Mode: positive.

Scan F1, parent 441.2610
57.034 6 C3H5O+
57.070 5 C4H9+
69.070 6 C5H9+
71.086 4
83.086 6 C6H11+
97.101 7 C7H13+
98.984 43 H4O4P+
111.117 3
155.010 100 C3H8O5P+
173.021 12 C3H10O6P+
229.047 10 C6H14O7P+
Identity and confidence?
Tentatively the lipid LPG O-14:1 (C20H41O8P, [M+H]+). Confidence 0.64. RT 5.9 min.

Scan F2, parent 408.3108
107.086 3
135.117 3
145.101 4
147.117 3
159.117 5 C12H15+
161.133 3
213.164 7 C16H21+ (C8H21NO4 lost)
227.179 4
247.170 3
285.221 5
319.243 11 C24H31+ (H11NO4 lost)
337.253 44 C24H33O+ (H9NO3 lost)
355.263 100 C24H35O2+ (2 H2O + NH3 lost)
373.274 36 C24H37O3+ (H2O + NH3 lost)
408.312 5 C24H42NO4+ precursor
Which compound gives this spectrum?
[M+NH4]+ of C24H38O4; a weak lead is 7alpha-hydroxy-3-oxo-5beta-cholan-24-oate, CC(CCC(=O)O)C1CCC2C3C(O)CC4CC(=O)CCC4(C)C3CCC12C or something close to it. Likely class: Steroids and steroid derivatives. Confidence 0.68. RT 5.8 min.
Structure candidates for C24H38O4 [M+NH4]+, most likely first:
Apocholic acid, CC(CCC(=O)O)C1CCC2=C3CCC4CC(O)CCC4(C)C3CC(O)C21C: 0.30
7alpha-hydroxy-3-oxo-5beta-cholan-24-oate, CC(CCC(=O)O)C1CCC2C3C(O)CC4CC(=O)CCC4(C)C3CCC12C: 0.12
other: 0.58

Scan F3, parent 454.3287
60.081 4
86.097 10 C5H12N+
104.107 100 C5H14NO+
125.000 6 C2H6O4P+
184.073 14 C5H15NO4P+
454.330 12 C22H49NO6P+ precursor
Identity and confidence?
Likely the lipid LPC O-14:0 (C22H48NO6P, [M+H]+). Confidence 0.81. RT 5.8 min.

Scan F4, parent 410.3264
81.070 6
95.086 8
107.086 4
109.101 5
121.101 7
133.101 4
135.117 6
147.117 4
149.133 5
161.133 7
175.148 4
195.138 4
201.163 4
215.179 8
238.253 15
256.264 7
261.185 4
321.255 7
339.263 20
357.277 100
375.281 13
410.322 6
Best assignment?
The ion is C24H44NO4+. RT 5.8 min.

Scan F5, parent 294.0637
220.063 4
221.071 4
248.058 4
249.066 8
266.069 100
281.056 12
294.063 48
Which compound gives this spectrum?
Neutral losses: CO to 266.069. Tentative formulas, best first: C13H13ClN3O3+ (96% of fragment height). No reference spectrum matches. RT 5.9 min.

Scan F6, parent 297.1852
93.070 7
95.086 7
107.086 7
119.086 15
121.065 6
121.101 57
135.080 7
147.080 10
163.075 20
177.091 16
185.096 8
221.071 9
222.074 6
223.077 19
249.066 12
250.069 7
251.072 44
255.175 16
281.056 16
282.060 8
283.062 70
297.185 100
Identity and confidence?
The ion is C20H25O2+. RT 5.6 min.

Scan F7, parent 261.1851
55.055 11 C4H7+
81.070 15 C6H9+ (C11H16O2 lost)
91.054 11 C7H7+ (C10H18O2 lost)
93.070 11 C7H9+ (C10H16O2 lost)
95.086 21 C7H11+ (C10H14O2 lost)
101.060 9 C5H9O2+ (C12H16 lost)
105.070 25 C8H9+ (C9H16O2 lost)
107.086 14 C8H11+ (C9H14O2 lost)
119.086 30 C9H11+ (C8H14O2 lost)
121.101 10 C9H13+ (C8H12O2 lost)
122.096 11
133.101 36 C10H13+ (C7H12O2 lost)
136.112 46
145.101 16 C11H13+ (C6H12O2 lost)
147.117 25 C11H15+ (C6H10O2 lost)
159.117 13 C12H15+ (C5H10O2 lost)
161.133 15 C12H17+ (C5H8O2 lost)
183.117 12 C14H15+ (C3H10O2 lost)
201.164 28 C15H21+ (C2H4O2 lost)
225.164 20 C17H21+ (2 H2O lost)
243.174 16 C17H23O+ (H2O lost)
261.185 100 C17H25O2+ precursor
Identity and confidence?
The ion is C17H25O2+. Possibly formed in the source. Confidence 1.00. RT 5.8 min.

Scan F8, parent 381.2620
67.055 10 C5H7+
69.070 11 C5H9+
79.055 12 C6H7+
81.070 21 C6H9+
87.044 11 C4H7O2+
93.070 18 C7H9+
95.086 13 C7H11+
105.070 10 C8H9+
107.085 15 C8H11+
109.101 14 C8H13+
113.000 10
119.086 13 C9H11+
121.101 13 C9H13+
131.086 13 C10H11+
135.117 10 C10H15+
145.101 11 C11H13+
159.117 13 C12H15+
319.261 100 C19H36NaO2+ (CH2O3 lost)
358.198 13
363.288 26
376.210 13
381.261 95 C20H38NaO5+ precursor
What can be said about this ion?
Tentative composition C20H38NaO5+. Another ion of the same compound would help confirm this. Confidence 0.53. RT 6.1 min.

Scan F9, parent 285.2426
57.034 11 C3H5O+
57.070 45 C4H9+
67.055 12 C5H7+
69.070 16 C5H9+
71.086 33 C5H11+
81.070 26 C6H9+
85.101 19 C6H13+
93.070 29 C7H9+ (C10H24O3 lost)
95.086 36 C7H11+ (C10H22O3 lost)
109.101 29 C8H13+ (C9H20O3 lost)
121.101 23 C9H13+ (C8H20O3 lost)
123.117 10 C9H15+ (C8H18O3 lost)
131.085 11 C10H11+ (C7H22O3 lost)
145.101 27 C11H13+ (C6H20O3 lost)
157.101 10
159.117 18
171.117 11
185.133 13
197.133 9
225.164 18
240.232 56
285.243 100 C17H33O3+ precursor
What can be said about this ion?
The ion is C17H33O3+. Confidence 1.00. RT 5.7 min.

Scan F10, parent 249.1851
67.055 19 C5H7+ (C11H18O2 lost)
79.054 28 C6H7+ (C10H18O2 lost)
81.034 18 C5H5O+ (C11H20O lost)
81.070 30 C6H9+ (C10H16O2 lost)
93.070 44 C7H9+ (C9H16O2 lost)
95.086 55 C7H11+ (C9H14O2 lost)
105.070 14 C8H9+ (C8H16O2 lost)
107.086 40 C8H11+ (C8H14O2 lost)
109.101 16 C8H13+ (C8H12O2 lost)
119.086 18 C9H11+ (C7H14O2 lost)
121.101 42 C9H13+ (C7H12O2 lost)
123.081 54 C8H11O+ (C8H14O lost)
124.112 17
133.101 23 C10H13+ (C6H12O2 lost)
135.117 27 C10H15+ (C6H10O2 lost)
137.096 19 C9H13O+ (C7H12O lost)
147.117 23 C11H15+ (C5H10O2 lost)
193.076 25
203.180 18 C15H23+ (CH2O2 lost)
221.071 74
231.175 14 C16H23O+ (H2O lost)
249.185 100 C16H25O2+ precursor
Best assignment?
The ion is C16H25O2+. Confidence 1.00. RT 5.9 min.

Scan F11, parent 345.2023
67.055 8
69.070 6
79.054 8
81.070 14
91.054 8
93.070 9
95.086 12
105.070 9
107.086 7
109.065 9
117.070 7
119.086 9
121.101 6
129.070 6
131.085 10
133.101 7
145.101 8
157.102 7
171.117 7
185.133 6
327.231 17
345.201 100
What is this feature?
Small ions: 145.101 C11H13+, 133.101 C10H13+, 131.085 C10H11+, 129.070 C10H9+, 121.101 C9H13+, 119.086 C9H11+, 117.070 C9H9+, 109.065 C7H9O+, 107.086 C8H11+, 105.070 C8H9+, 95.086 C7H11+, 93.070 C7H9+, 91.054 C7H7+, 81.070 C6H9+, 79.054 C6H7+, 69.070 C5H9+, 67.055 C5H7+. No confident formula. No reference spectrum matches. RT 6.0 min.

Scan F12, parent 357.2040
81.070 13 C6H9+
95.086 14 C7H11+
101.060 15 C5H9O2+
105.070 8 C8H9+
107.086 9 C8H11+
109.101 15 C8H13+
119.086 12 C9H11+
121.101 11 C9H13+
133.101 11 C10H13+
135.117 19 C10H15+
147.117 21 C11H15+
149.133 9 C11H17+
161.133 20 C12H17+ (C8H13NaO4 lost)
175.148 11 C13H19+ (C7H11NaO4 lost)
189.164 9 C14H21+ (C6H9NaO4 lost)
215.180 15 C16H23+ (C4H7NaO4 lost)
221.154 15 C14H21O2+ (C6H9NaO2 lost)
247.169 9 C16H23O2+ (C4H7NaO2 lost)
257.226 17
275.200 8 C18H27O2+ (C2H3NaO2 lost)
284.010 8
357.204 100 C20H30NaO4+ precursor
What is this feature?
Ion C20H30NaO4+, likely [M+Na]+ of C20H30O4; structure open. Confidence 0.77. RT 5.6 min.

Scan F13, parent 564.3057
86.097 18 C5H12N+
104.107 100 C5H14NO+
146.982 15 C2H5NaO4P+
505.233 25 C25H39NaO7P+ (C3H9N lost)
Which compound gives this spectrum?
Tentatively the lipid LPC 20:5 (C28H48NO7P, [M+Na]+). Confidence 0.51. RT 5.8 min.

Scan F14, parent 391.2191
55.055 5 C4H7+
57.070 6 C4H9+
67.055 3 C5H7+
69.070 9 C5H9+
71.086 3 C5H11+
81.070 6 C6H9+
83.086 9 C6H11+
93.070 3 C7H9+
95.086 6 C7H11+
97.101 5 C7H13+
104.968 11
107.086 2 C8H11+
109.101 3 C8H13+
121.101 3 C9H13+
122.979 10
135.117 3 C10H15+
137.046 4 C5H5N4O+
149.023 2 C8H5O3+
309.258 2
355.262 5
373.208 17 C16H29N4O6+ (H2O lost)
391.218 100 C16H31N4O7+ precursor
Best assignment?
Tentative composition C16H31N4O7+. This spectrum alone may not be enough to confirm it. Confidence 0.54. RT 5.9 min.

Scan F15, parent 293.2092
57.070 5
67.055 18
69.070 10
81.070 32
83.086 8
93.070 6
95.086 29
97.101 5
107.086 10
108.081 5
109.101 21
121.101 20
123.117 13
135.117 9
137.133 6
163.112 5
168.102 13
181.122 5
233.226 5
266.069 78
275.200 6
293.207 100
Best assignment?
Small ions: 137.133 C10H17+, 123.117 C9H15+, 121.101 C9H13+, 109.101 C8H13+, 107.086 C8H11+, 97.101 C7H13+, 95.086 C7H11+, 93.070 C7H9+, 83.086 C6H11+, 81.070 C6H9+, 69.070 C5H9+, 67.055 C5H7+, 57.070 C4H9+. No confident formula. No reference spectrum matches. RT 6.1 min.

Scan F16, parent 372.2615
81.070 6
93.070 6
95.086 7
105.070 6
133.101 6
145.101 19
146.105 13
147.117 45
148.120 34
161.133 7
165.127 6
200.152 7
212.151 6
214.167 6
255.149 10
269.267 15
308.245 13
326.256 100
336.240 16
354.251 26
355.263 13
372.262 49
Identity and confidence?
The ion is C24H35O3+. The selected precursor is its M+1 isotope peak. RT 5.6 min.

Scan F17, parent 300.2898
55.055 4 C4H7+
56.050 9 C3H6N+
57.070 5 C4H9+
67.055 7 C5H7+
69.070 8 C5H9+
79.054 4 C6H7+
81.070 9 C6H9+
83.086 6 C6H11+
93.070 8 C7H9+
95.086 12 C7H11+
97.101 5 C7H13+
107.085 5 C8H11+ (C10H27NO2 lost)
109.101 5 C8H13+ (C10H25NO2 lost)
121.101 8 C9H13+ (C9H25NO2 lost)
159.117 4
198.091 5
211.099 4
240.138 100
241.140 4
252.269 14 C17H34N+ (CH4O2 lost)
264.269 11 C18H34N+ (2 H2O lost)
282.279 93 C18H36NO+ (H2O lost)
Identity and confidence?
Ion C18H38NO2+, likely [M+H]+ of C18H37NO2; structure open. Confidence 0.97. RT 6.0 min.

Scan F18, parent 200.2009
55.055 1
57.070 7 C4H9+ (C8H17NO lost)
69.070 1 C5H9+ (C7H17NO lost)
71.049 1
71.086 3 C5H11+ (C7H15NO lost)
74.060 4 C3H8NO+ (C9H18 lost)
83.086 1 C6H11+ (C6H15NO lost)
88.076 17 C4H10NO+ (C8H16 lost)
94.065 2
95.086 1 C7H11+ (C5H15NO lost)
97.101 1
100.076 1 C5H10NO+ (C7H16 lost)
102.091 10 C5H12NO+ (C7H14 lost)
116.107 3 C6H14NO+ (C6H12 lost)
130.123 1 C7H16NO+ (C5H10 lost)
144.138 1
154.086 1
200.201 100 C12H26NO+ precursor
What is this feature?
Likely Dodecanamide, CCCCCCCCCCCC(N)=O or a close isomer (C12H25NO, [M+H]+). Likely class: Fatty Acyls. Confidence 0.76. RT 6.0 min.
Structure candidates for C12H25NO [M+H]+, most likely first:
Dodecanamide, CCCCCCCCCCCC(N)=O: 0.76
other: 0.24

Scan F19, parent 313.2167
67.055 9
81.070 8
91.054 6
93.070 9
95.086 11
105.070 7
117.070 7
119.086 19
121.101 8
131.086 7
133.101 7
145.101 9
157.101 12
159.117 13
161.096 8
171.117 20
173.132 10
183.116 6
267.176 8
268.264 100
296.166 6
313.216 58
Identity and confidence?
Tentative composition C21H29O2+. RT 5.9 min.

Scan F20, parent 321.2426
69.070 12 C5H9+
81.070 22 C6H9+
83.086 11 C6H11+
93.070 13 C7H9+
95.086 19 C7H11+
105.070 11 C8H9+
107.086 15 C8H11+
109.101 14 C8H13+
119.086 13 C9H11+
121.101 20 C9H13+
123.117 16 C9H15+ (C11H18O3 lost)
133.101 14 C10H13+ (C10H20O3 lost)
135.117 11 C10H15+ (C10H18O3 lost)
138.091 11
147.117 11 C11H15+ (C9H18O3 lost)
191.143 11 C13H19O+ (C7H14O2 lost)
217.134 22
245.165 11
257.165 25
273.160 100
303.232 41 C20H31O2+ (H2O lost)
321.246 27 C20H33O3+ precursor
What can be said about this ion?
The ion is C20H33O3+. Confidence 1.00. RT 5.9 min.

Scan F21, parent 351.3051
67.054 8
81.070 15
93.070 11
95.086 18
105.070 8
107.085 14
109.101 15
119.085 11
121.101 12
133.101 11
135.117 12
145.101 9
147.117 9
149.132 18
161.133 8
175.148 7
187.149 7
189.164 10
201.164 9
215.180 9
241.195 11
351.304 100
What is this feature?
Small ions: 161.133 C12H17+, 149.132 C11H17+, 147.117 C11H15+, 145.101 C11H13+, 135.117 C10H15+, 133.101 C10H13+, 121.101 C9H13+, 119.085 C9H11+, 109.101 C8H13+, 107.085 C8H11+, 105.070 C8H9+, 95.086 C7H11+, 93.070 C7H9+, 81.070 C6H9+, 67.054 C5H7+. No confident formula. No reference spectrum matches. RT 5.7 min.

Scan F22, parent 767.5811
81.070 7 C6H9+
95.086 7 C7H11+
107.086 5 C8H11+
109.101 6 C8H13+
121.101 6 C9H13+
135.117 9 C10H15+
147.117 6 C11H15+
149.133 7 C11H17+
161.133 7 C12H17+
163.148 4 C12H19+
175.148 7 C13H19+
189.164 5 C14H21+
195.138 7 C12H19O2+
215.180 11 C16H23+
221.154 6 C14H21O2+
229.195 4 C17H25+
243.211 6 C18H27+
247.169 6 C16H23O2+
275.201 5 C18H27O2+
321.258 7 C24H33+
339.268 13 C24H35O+
357.279 100 C24H37O2+
Which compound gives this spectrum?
[M+H]+ of C48H78O7; a weak lead is CC(CCC(=O)OC1CCC2(C)C(CCC3C2CC(O)C2(C)C(C(C)CCC(=O)O)CCC32)C1)C1CCC2C3CCC4CC(O)CCC4(C)C3CC(O)C12C or something close to it. Likely class: Steroids and steroid derivatives. Confidence 0.51. RT 5.8 min.

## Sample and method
Source given for the study: environmental samples
Instrument: Q Exactive
Method: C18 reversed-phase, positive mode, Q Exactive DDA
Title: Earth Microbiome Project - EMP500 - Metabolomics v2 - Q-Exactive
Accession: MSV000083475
